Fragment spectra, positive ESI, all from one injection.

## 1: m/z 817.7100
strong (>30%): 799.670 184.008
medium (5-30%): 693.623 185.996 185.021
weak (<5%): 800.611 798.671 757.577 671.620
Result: Tentative composition C47H98N2O6P+. A better scan would help confirm this. Retention time: 24.1 min.

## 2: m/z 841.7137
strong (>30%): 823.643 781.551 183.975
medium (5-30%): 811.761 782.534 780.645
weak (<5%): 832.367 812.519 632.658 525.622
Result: Ion formula C49H98N2O6P+; adduct and structure open. A better scan would help confirm this. Retention time: 24.2 min.

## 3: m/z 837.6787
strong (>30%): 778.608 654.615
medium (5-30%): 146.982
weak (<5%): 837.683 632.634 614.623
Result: Probably SM 42:1;O2, C47H95N2O6P, as [M+Na]+. Confidence 0.83. Retention time: 24.3 min.
Fragment ions: 146.982: C2H5NaO4P+; 778.608: C44H86NNaO6P+ loss of C3H9N; 837.683: C47H95N2NaO6P+ (precursor)

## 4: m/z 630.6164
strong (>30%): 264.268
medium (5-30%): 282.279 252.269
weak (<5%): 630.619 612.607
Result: A weak lead: Cer 42:2;O2, C42H81NO3, [M+H-H2O]+. Confidence 0.67. Retention time: 24.4 min.
Fragment ions: 252.269: C17H34N+; 264.268: C18H34N+; 282.279: C18H36NO+; 630.619: C42H80NO2+ (precursor)

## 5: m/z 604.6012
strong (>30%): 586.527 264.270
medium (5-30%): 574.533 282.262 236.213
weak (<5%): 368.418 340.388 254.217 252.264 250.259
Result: Tentative composition C40H78NO2+. Much of the strong signal is not assigned to this ion. Retention time: 24.5 min.

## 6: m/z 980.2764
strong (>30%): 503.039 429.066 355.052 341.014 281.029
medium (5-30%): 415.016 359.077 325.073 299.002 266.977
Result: Reads as siloxane background ion. A better scan would help confirm this. Confidence 0.93. Retention time: 24.5 min.

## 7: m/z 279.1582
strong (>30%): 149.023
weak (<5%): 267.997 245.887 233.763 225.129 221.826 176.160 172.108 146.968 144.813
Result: Likely formula C16H22O4 ([M+H]+, ion C16H23O4+). Confidence 0.88. Retention time: 24.6 min.
Chance of each structure for C16H22O4 [M+H]+: Diisobutyl phthalate, CC(C)COC(=O)c1ccccc1C(=O)OCC(C)C (0.29); Dibutyl phthalate, CCCCOC(=O)c1ccccc1C(=O)OCCCC (0.08); Octyl hydrogen phthalate, CCCCCCCCOC(=O)c1ccccc1C(=O)O (0.06); not listed (0.57)
Fragment ions: 149.023: C8H5O3+

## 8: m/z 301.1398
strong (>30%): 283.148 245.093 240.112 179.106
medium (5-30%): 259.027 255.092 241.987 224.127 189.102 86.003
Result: Tentative composition C16H22NaO4+. Retention time: 24.6 min.

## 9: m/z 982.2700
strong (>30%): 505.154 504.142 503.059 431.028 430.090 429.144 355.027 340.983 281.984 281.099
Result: Reads as siloxane background ion. A better scan would help confirm this. Confidence 0.90. Retention time: 24.7 min.

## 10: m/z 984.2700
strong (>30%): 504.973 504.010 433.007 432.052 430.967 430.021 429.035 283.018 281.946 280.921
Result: Reads as siloxane background ion. A better scan would help confirm this. Confidence 0.93. Retention time: 24.7 min.

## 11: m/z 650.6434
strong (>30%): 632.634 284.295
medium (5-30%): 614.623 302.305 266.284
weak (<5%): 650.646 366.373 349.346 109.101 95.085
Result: A weak lead: Cer 42:1;O2, C42H83NO3, [M+H]+. Confidence 0.67. Retention time: 24.7 min.
Fragment ions: 266.284: C18H36N+; 284.295: C18H38NO+; 302.305: C18H40NO2+; 614.623: C42H80NO+ loss of 2 H2O; 632.634: C42H82NO2+ loss of H2O; 650.646: C42H84NO3+ (precursor)

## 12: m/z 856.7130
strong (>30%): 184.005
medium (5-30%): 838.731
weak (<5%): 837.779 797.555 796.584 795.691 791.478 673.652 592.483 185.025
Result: Tentative composition C50H99NO7P+. A better scan would help confirm this. Much of the strong signal is not assigned to this ion. Retention time: 24.7 min.

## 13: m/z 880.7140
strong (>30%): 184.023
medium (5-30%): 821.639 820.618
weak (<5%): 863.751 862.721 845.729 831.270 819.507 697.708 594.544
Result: Tentative composition C52H99NO7P+. A better scan would help confirm this. Retention time: 24.8 min.

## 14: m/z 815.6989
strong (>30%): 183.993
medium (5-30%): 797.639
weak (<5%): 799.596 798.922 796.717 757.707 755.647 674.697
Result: Ion formula C47H96N2O6P+; adduct and structure open. A better scan would help confirm this. Retention time: 24.9 min.

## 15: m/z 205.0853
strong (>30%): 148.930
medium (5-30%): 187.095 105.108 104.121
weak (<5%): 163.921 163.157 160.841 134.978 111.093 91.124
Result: Ion formula C12H13O3+; adduct and structure open. A better scan would help confirm this. Much of the strong signal is not assigned to this ion. Retention time: 24.9 min.

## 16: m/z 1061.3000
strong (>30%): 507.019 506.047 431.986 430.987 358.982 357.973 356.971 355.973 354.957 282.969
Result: Reads as siloxane background ion. A better scan would help confirm this. Confidence 0.93. Retention time: 25.0 min.

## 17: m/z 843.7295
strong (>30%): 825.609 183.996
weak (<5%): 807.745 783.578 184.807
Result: Tentative composition C49H100N2O6P+. A better scan would help confirm this. Retention time: 25.1 min.

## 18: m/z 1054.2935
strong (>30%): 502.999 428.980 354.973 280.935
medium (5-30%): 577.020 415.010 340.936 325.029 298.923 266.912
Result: Reads as siloxane background ion. A better scan would help confirm this. Confidence 0.93. Retention time: 25.1 min.

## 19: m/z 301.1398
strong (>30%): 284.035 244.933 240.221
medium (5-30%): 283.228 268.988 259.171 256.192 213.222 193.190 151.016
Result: Ion formula C16H22NaO4+; adduct and structure open. Another ion of the same compound would help confirm this. Retention time: 25.2 min.

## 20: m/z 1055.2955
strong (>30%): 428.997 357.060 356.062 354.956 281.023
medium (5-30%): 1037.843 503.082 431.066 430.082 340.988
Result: Reads as siloxane background ion. A better scan would help confirm this. Confidence 0.93. Retention time: 25.3 min.

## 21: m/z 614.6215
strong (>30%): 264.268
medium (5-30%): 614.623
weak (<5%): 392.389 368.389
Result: A weak lead: Cer 42:1;O2, C42H83NO3, [M+H-2H2O]+. Confidence 0.59. Retention time: 25.3 min.
Fragment ions: 264.268: C18H34N+; 614.623: C42H80NO+ (precursor)

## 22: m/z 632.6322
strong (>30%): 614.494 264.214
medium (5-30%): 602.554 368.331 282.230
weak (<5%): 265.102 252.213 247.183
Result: Ion formula C42H82NO2+; adduct and structure open. A better scan would help confirm this. Much of the strong signal is not assigned to this ion. Retention time: 25.4 min.

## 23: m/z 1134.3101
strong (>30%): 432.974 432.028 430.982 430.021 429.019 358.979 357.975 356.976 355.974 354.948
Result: Reads as siloxane background ion. A better scan would help confirm this. Confidence 0.93. Retention time: 25.4 min.

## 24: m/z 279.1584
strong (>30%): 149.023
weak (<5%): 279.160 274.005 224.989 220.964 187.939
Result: Likely formula C16H22O4 ([M+H]+, ion C16H23O4+). Confidence 0.77. Retention time: 25.5 min.
Chance of each structure for C16H22O4 [M+H]+: Dibutyl phthalate, CCCCOC(=O)c1ccccc1C(=O)OCCCC (0.27); Diisobutyl phthalate, CC(C)COC(=O)c1ccccc1C(=O)OCC(C)C (0.07); Octyl hydrogen phthalate, CCCCCCCCOC(=O)c1ccccc1C(=O)O (0.07); not listed (0.59)
Fragment ions: 149.023: C8H5O3+; 279.160: C16H23O4+ (precursor)

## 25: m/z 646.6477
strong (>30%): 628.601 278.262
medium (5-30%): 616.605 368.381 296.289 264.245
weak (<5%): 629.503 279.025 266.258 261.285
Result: Ion formula C43H84NO2+; adduct and structure open. A better scan would help confirm this. Retention time: 25.5 min.

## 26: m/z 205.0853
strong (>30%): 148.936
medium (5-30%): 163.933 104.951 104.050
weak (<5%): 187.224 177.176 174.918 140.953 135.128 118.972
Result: Tentative composition C12H13O3+. A better scan would help confirm this. Much of the strong signal is not assigned to this ion. Retention time: 25.6 min.

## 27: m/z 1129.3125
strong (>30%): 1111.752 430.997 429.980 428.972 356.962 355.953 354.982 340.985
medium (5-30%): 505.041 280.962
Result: Reads as siloxane background ion. A better scan would help confirm this. Confidence 0.93. Retention time: 25.7 min.

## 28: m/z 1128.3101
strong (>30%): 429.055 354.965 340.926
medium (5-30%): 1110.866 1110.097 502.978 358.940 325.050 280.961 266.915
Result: Reads as siloxane background ion. A better scan would help confirm this. Confidence 0.93. Retention time: 25.7 min.

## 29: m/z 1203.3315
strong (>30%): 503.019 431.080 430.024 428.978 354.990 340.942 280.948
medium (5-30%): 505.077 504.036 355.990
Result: Reads as siloxane background ion. A better scan would help confirm this. Confidence 0.93. Retention time: 25.7 min.

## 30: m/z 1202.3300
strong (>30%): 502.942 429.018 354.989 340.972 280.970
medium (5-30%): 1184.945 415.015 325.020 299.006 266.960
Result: Reads as siloxane background ion. A better scan would help confirm this. Confidence 0.93. Retention time: 25.9 min.

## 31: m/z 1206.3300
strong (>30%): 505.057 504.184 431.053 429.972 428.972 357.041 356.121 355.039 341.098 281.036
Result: Reads as siloxane background ion. A better scan would help confirm this. Confidence 0.93. Retention time: 25.9 min.

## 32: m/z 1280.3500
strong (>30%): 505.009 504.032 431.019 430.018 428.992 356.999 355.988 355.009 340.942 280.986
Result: Reads as siloxane background ion. A better scan would help confirm this. Confidence 0.93. Retention time: 26.0 min.

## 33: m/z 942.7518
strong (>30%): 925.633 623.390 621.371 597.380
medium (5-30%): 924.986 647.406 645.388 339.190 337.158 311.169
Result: Tentative composition C61H100NO6+. Much of the strong signal is not assigned to this ion. Retention time: 26.1 min.

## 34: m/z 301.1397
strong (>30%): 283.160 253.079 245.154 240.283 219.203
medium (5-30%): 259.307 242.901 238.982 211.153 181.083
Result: Tentative composition C16H22NaO4+. A better scan would help confirm this. Retention time: 26.1 min.

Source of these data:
Organism: Homo sapiens
MS platform: LTQ Velos ETD
Clinical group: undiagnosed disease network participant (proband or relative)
Method: LC-MS/MS lipidomics, positive mode
Material: blood plasma
Dataset: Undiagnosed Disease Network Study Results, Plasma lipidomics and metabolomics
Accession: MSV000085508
